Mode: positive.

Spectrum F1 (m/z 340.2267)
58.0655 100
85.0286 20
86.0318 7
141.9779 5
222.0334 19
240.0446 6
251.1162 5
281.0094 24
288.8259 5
C22H30NO2+; most likely C22H29NO2 as [M+H]+. No structure assigned. Elutes at 5.4 min.
Ranked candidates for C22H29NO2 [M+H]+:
- 0.48 Levopropoxyphene, CCC(=O)OC(Cc1ccccc1)(c1ccccc1)C(C)CN(C)C
- 0.52 not listed
Assigned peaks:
- 85.0286 = C4H5O2+
- 58.0655 = C3H8N+

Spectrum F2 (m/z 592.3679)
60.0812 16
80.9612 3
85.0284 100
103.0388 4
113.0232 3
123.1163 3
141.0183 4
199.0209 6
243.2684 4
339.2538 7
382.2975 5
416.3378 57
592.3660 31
C29H54NO11+; most likely C29H53NO11 as [M+H]+. No structure assigned. Likely class: Fatty Acyls. Elutes at 5.5 min.
Ranked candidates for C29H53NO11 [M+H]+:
- 0.17 C[N+](C)(C)CC(CC(=O)[O-])OC(=O)CCCCCCCCCCCCCCCOC1OC(C(=O)O)C(O)C(O)C1O (in silico)
- 0.83 not listed
Assigned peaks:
- 592.3660 = C29H54NO11+ (precursor)
- 416.3378 = C23H46NO5+
- 339.2538 = C20H35O4+
- 243.2684 = C16H35O+
- 141.0183 = C6H5O4+
- 85.0284 = C4H5O2+
- 60.0812 = C3H10N+

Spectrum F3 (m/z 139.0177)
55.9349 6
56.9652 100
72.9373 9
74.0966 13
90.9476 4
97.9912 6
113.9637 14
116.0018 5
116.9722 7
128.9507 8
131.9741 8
Reads as inorganic or metal-containing ion. Elutes at 5.6 min.

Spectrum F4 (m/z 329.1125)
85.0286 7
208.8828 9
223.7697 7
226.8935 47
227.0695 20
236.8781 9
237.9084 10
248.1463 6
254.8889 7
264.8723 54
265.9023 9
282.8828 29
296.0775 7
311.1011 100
Precursor loses H2O to 311.1011. By mass alone: 85.0286 C4H5O2+. Elutes at 5.6 min.

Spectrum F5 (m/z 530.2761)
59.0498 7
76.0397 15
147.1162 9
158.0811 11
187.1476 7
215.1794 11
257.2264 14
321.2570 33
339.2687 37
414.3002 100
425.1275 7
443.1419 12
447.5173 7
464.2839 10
C26H44NO8S+; most likely C26H43NO8S as [M+H]+. No structure assigned. Elutes at 5.6 min.

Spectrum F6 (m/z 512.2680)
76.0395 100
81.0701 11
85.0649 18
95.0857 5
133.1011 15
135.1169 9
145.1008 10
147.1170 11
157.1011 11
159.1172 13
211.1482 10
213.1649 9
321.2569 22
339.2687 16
C26H42NO7S+; most likely C26H41NO7S as [M+H]+. No structure assigned. Likely class: Steroids and steroid derivatives. Elutes at 5.6 min.
Ranked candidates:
- 0.27 CC(CCC(=O)NCC(=O)O)C1CCC2C3CC=C4CC(OS(=O)(=O)O)CCC4(C)C3CCC12C as [M+H]+
- 0.05 CC(CCC(=O)NCC(=O)O)C1CCC2C3C(O)CC4CC(OS(=O)(=O)O)CCC4(C)C3CCC12C as [M+H-H2O]+
- 0.68 not listed
Assigned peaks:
- 339.2687 = C24H35O+
- 321.2569 = C24H33+
- 211.1482 = C16H19+
- 159.1172 = C12H15+
- 157.1011 = C12H13+
- 147.1170 = C11H15+
- 145.1008 = C11H13+
- 135.1169 = C10H15+
- 133.1011 = C10H13+
- 95.0857 = C7H11+
- 85.0649 = C5H9O+
- 81.0701 = C6H9+
- 76.0395 = C2H6NO2+

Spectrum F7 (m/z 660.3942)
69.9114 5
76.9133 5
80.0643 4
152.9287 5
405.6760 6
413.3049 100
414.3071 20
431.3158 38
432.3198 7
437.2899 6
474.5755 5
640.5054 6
C33H58NO12+; most likely C33H54O12 as [M+NH4]+. No structure assigned. Some main peaks are unassigned, so the spectrum may be mixed. Elutes at 5.6 min.

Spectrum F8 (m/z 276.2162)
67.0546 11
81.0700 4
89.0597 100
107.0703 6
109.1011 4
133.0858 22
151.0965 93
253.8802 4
Tentative composition C14H30NO4+. Elutes at 5.7 min.
Ranked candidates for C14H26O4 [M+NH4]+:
- 0.17 2-[2-(2-octa-2,7-dienoxyethoxy)ethoxy]ethanol, C=CCCCC=CCOCCOCCOCCO
- 0.83 not listed
Assigned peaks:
- 151.0965 = C6H15O4+
- 109.1011 = C8H13+
- 107.0703 = C4H11O3+
- 81.0700 = C6H9+
- 67.0546 = C5H7+

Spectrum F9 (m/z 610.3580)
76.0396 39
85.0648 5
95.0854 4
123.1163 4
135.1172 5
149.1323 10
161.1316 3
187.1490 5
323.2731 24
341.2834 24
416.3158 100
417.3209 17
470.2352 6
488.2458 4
[M+H]+ of C32H51NO10; a weak lead is CC(CCC(=O)NCC(=O)O)C1CCC2C3CCC4CC(OC5OC(C(=O)O)C(O)C(O)C5O)CCC4(C)C3CCC12C or something close to it. Likely class: Steroids and steroid derivatives. Elutes at 6.0 min.
Ranked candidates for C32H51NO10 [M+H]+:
- 0.33 CC(CCC(=O)NCC(=O)O)C1CCC2C3CCC4CC(OC5OC(C(=O)O)C(O)C(O)C5O)CCC4(C)C3CCC12C
- 0.04 CC(CCC(=O)NCC(=O)O)C1CCC2C3CCC4CC(OC(=O)C(O)C(O)C(O)C(O)C=O)CCC4(C)C3CCC12C (in silico)
- 0.63 not listed
Assigned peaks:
- 416.3158 = C26H42NO3+
- 341.2834 = C24H37O+
- 323.2731 = C24H35+
- 187.1490 = C14H19+
- 149.1323 = C11H17+
- 135.1172 = C10H15+
- 95.0854 = C7H11+
- 85.0648 = C5H9O+
- 76.0396 = C2H6NO2+

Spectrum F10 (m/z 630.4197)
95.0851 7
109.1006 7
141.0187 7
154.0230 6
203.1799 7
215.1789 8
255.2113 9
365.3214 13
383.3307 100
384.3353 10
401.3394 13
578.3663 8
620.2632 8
C33H60NO10+; most likely C33H56O10 as [M+NH4]+. No structure assigned. Some main peaks are unassigned, so the spectrum may be mixed. Elutes at 6.1 min.

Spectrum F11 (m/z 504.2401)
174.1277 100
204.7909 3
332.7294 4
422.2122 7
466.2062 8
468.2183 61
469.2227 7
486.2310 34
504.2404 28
Precursor loses H2O to 486.2310, 2 H2O to 468.2183. Tentative formulas, best first: C21H39NNaO11+ 0.55; C27H38NO6S+ 0.35. If right, neutral C21H39NO11, [M+Na]+. Under C21H39NNaO11+: fragment formulas: 486.2310 C21H37NNaO10+, 174.1277 C12H16N+. Elutes at 6.1 min.

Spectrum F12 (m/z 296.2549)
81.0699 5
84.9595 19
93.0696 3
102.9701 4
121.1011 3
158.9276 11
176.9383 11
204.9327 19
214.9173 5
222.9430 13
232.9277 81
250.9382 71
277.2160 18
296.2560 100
Reads as inorganic or metal-containing ion. Elutes at 6.1 min.

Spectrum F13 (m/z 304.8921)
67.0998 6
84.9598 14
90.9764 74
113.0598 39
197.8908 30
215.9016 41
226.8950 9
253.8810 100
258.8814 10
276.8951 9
Reads as inorganic or metal-containing ion. Elutes at 6.2 min.

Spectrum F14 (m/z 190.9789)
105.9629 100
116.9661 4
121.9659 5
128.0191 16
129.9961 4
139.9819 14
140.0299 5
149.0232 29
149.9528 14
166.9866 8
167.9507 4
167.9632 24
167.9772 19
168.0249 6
Reads as inorganic or metal-containing ion. Elutes at 6.2 min.

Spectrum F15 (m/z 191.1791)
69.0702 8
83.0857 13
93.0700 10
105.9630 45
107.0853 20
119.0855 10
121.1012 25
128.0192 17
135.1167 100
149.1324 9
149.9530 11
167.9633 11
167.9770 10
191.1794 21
Tentative composition C14H23+. Elutes at 6.4 min.
Assigned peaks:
- 191.1794 = C14H23+ (precursor)
- 149.1324 = C11H17+
- 135.1167 = C10H15+
- 121.1012 = C9H13+
- 119.0855 = C9H11+
- 107.0853 = C8H11+
- 93.0700 = C7H9+
- 83.0857 = C6H11+
- 69.0702 = C5H9+

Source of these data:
Organism or sample type: Homo sapiens
MS platform: Q Exactive
Study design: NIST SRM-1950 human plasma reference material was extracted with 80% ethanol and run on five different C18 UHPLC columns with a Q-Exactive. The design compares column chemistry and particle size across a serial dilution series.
Run details: method: Kinetex 1.7 um C18; dose: dilution factor 1; extract: 80% ethanol; material: serum (NIST SRM 1950)
Data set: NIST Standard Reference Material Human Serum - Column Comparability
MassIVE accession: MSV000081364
